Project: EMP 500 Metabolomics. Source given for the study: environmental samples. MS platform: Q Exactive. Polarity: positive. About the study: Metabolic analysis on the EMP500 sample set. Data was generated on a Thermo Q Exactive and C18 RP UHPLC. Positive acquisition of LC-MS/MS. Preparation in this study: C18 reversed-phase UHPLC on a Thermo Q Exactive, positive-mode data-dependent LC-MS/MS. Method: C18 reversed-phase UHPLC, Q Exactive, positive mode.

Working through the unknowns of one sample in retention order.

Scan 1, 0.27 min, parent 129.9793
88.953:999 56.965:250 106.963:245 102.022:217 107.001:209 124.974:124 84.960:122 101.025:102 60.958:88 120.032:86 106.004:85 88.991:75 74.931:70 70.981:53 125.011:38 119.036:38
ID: Reads as nickel adduct ion (NiC3H6NO+).

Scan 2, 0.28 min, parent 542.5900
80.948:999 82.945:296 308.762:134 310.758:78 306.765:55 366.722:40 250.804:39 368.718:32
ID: Reads as inorganic or metal-containing ion.

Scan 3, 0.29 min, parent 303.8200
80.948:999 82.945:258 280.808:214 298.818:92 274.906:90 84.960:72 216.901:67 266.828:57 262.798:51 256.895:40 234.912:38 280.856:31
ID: Reads as inorganic or metal-containing ion.

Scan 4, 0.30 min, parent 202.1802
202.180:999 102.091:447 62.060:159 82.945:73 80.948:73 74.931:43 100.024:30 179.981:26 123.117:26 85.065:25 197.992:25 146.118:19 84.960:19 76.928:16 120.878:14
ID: [M+H]+ of C11H23NO2; probably 4-Hydroxy-1-(2-hydroxyethyl)-2,2,6,6-tetramethylpiperidine, CC1(C)CC(O)CC(C)(C)N1CCO or a near isomer. A better scan would help confirm this.
Possible structures for C11H23NO2 [M+H]+ (probability): 0.47 4-Hydroxy-1-(2-hydroxyethyl)-2,2,6,6-tetramethylpiperidine, CC1(C)CC(O)CC(C)(C)N1CCO | 0.53 other
Peak assignments: 202.180 C11H24NO2+ precursor | 146.118 C7H16NO2+ loss of C4H8 | 123.117 C9H15+ loss of C2H9NO2 | 102.091 C5H12NO+ | 85.065 C5H9O+ | 62.060 C2H8NO+

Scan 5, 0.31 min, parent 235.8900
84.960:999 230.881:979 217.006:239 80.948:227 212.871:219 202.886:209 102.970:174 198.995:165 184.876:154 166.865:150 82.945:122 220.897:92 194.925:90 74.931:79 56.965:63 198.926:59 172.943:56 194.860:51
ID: Reads as inorganic or metal-containing ion.

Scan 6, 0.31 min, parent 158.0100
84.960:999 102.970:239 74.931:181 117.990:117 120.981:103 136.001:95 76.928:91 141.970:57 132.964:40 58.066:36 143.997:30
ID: Reads as inorganic or metal-containing ion.

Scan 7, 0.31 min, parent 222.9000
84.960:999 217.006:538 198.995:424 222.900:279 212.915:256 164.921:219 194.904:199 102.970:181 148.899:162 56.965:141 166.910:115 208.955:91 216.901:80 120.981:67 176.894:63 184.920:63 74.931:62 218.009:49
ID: Reads as inorganic or metal-containing ion.

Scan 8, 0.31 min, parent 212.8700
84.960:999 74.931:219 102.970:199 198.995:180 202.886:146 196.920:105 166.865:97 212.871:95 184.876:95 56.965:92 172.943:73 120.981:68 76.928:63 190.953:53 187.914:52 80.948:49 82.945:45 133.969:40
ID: Reads as inorganic or metal-containing ion.

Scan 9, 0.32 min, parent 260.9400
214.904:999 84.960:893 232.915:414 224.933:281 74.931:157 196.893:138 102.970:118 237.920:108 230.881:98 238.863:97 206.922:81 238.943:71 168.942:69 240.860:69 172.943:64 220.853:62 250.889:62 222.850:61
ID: Reads as inorganic or metal-containing ion.

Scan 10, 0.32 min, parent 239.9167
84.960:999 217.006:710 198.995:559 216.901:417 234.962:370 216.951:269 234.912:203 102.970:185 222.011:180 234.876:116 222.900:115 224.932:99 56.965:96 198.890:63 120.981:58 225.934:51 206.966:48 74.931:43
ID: Reads as inorganic or metal-containing ion. A better scan would help confirm this.

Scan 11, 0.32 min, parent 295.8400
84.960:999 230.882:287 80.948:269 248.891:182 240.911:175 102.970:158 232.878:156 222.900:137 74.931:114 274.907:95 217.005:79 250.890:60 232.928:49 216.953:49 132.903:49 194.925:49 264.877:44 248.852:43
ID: Reads as inorganic or metal-containing ion.

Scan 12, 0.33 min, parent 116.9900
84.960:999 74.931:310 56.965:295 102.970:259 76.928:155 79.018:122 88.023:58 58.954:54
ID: Reads as inorganic or metal-containing ion.

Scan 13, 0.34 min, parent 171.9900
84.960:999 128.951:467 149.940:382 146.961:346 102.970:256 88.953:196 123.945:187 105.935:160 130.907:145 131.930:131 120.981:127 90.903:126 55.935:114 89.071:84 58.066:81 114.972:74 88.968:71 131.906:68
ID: Reads as inorganic or metal-containing ion.

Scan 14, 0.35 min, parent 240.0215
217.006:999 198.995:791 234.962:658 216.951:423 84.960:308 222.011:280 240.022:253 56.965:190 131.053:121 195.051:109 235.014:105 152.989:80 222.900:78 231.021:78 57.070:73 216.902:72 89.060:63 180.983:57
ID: Neutral losses: H2O to 222.011. Formula: undetermined. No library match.

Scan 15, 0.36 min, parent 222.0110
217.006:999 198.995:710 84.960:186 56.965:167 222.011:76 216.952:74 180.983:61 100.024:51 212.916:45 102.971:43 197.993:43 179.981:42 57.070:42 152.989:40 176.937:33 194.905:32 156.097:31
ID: Reads as calcium adduct ion (CaC5H12NO4S+).

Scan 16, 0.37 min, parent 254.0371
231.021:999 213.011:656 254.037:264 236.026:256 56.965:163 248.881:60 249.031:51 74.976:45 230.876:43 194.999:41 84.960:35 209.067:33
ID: Reads as metal adduct ion.

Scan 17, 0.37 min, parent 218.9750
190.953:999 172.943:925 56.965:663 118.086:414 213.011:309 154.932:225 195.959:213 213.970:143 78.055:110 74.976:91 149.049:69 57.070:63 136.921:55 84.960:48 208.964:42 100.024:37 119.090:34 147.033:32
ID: Reads as inorganic or metal-containing ion.

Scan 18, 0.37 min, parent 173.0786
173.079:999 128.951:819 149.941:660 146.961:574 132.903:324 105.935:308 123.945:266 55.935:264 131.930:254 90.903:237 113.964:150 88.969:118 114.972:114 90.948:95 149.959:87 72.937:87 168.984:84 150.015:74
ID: The ion is C6H14NaO4+. Another ion of the same compound would help confirm this. Some main peaks are unassigned, so the spectrum may be mixed.

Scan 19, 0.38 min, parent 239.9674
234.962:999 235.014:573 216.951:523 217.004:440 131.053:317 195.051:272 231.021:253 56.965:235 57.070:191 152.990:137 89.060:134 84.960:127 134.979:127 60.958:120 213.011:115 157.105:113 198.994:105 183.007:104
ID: Reads as inorganic or metal-containing ion. A better scan would help confirm this.

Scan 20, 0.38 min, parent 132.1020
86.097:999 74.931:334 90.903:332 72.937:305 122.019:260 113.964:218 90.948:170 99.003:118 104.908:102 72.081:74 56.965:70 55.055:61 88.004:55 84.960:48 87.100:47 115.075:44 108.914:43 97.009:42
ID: C6H14NO2+; most likely C6H13NO2 as [M+H]+. No structure assigned. Some main peaks are unassigned, so the spectrum may be mixed.

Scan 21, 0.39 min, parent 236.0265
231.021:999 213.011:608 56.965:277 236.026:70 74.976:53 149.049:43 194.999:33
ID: Reads as calcium adduct ion (CaC6H14NO4S+).

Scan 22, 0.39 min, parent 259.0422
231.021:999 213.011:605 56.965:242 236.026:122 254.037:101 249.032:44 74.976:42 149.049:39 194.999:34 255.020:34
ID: Reads as metal adduct ion.

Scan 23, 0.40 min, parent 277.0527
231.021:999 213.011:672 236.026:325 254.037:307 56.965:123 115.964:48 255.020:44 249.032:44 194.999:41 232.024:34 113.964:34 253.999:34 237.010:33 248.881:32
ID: Reads as metal adduct ion.

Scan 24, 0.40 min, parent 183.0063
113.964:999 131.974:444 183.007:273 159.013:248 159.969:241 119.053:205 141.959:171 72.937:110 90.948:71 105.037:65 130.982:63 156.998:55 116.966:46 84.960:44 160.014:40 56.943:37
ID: Reads as inorganic or metal-containing ion.

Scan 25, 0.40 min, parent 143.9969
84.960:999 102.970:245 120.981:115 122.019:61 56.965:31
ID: Reads as inorganic or metal-containing ion.
